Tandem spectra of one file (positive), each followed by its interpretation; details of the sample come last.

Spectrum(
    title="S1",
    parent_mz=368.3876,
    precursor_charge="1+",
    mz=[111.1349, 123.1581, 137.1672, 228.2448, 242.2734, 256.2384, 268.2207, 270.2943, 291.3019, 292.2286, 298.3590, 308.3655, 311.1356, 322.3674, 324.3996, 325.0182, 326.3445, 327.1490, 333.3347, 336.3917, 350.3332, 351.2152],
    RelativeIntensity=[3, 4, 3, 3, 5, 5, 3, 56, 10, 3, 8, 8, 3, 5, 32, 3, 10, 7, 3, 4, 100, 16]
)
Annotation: Composition C24H50NO+; not identified further. A better scan would help confirm this. It comes off at 2606 s.

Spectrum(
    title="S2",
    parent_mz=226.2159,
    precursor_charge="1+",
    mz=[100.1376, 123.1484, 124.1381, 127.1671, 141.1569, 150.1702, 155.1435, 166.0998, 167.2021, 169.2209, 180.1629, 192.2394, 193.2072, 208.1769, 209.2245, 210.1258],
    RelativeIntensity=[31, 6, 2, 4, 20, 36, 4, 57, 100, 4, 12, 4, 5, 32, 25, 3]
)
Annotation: Tentative composition C14H28NO+. A better scan would help confirm this. Some main peaks are unassigned, so the spectrum may be mixed. It comes off at 2615 s.

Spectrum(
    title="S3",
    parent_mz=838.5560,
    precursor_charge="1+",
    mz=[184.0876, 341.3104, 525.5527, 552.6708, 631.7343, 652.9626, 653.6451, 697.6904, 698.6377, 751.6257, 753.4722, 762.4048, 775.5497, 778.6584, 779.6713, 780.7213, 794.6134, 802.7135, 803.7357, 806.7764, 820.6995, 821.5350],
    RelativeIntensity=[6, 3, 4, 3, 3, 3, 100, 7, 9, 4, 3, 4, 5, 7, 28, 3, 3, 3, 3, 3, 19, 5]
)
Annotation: Composition C46H81NO10P+; not identified further. A better scan would help confirm this. Some main peaks are unassigned, so the spectrum may be mixed. It comes off at 2632 s.

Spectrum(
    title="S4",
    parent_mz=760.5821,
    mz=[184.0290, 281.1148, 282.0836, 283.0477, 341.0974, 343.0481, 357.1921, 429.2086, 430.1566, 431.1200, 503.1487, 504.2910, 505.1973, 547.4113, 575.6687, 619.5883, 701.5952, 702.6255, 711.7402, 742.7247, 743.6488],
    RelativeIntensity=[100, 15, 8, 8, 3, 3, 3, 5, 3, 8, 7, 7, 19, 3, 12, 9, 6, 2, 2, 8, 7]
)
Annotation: Tentative composition C42H83NO8P+. A better scan would help confirm this. It comes off at 2634 s.

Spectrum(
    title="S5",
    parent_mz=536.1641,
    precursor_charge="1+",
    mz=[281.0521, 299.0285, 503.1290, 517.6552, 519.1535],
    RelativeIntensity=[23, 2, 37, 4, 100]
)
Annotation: Reads as siloxane background ion. A better scan would help confirm this. It comes off at 2637 s.

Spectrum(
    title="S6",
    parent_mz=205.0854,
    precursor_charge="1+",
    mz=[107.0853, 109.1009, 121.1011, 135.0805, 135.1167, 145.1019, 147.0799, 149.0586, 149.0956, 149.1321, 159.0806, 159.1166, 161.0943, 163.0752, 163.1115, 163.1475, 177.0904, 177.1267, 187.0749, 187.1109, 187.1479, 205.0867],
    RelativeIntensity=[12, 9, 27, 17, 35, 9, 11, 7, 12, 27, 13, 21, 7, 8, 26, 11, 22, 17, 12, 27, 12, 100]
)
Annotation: Losses from the precursor: H2O to 187.0749, CO to 177.0904, C2H2O to 163.0752, CH2O2 to 159.0806. Fragments: 177.0904 C11H13O2+, 121.1011 C9H13+. Composition C12H13O3+; not identified further. It comes off at 2638 s.

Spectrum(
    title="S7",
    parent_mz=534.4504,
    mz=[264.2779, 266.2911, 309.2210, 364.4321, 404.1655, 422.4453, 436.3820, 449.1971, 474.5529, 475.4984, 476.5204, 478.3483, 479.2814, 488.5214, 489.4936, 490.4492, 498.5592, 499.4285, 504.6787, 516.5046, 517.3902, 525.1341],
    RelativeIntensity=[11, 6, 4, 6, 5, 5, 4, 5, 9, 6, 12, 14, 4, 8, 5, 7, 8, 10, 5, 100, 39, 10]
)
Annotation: Tentative composition C33H60NO4+. A better scan would help confirm this. Some main peaks are unassigned, so the spectrum may be mixed. It comes off at 2641 s.

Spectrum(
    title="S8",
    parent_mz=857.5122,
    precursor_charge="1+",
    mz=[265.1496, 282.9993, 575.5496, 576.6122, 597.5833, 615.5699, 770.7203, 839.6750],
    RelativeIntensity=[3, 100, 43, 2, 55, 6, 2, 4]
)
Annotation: Tentative composition C43H79NaO13P+. A better scan would help confirm this. It comes off at 2648 s.

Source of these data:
Species: Homo sapiens
Acquired on: LTQ Orbitrap Velos
Study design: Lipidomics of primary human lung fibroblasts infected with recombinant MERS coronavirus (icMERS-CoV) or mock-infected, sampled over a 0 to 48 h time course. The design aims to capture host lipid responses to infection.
Sample metadata: treatment: mock infection (control); material: primary lung fibroblasts; method: lipidomics LC-MS/MS, HSST3 column, positive mode; time: 24 h
Dataset: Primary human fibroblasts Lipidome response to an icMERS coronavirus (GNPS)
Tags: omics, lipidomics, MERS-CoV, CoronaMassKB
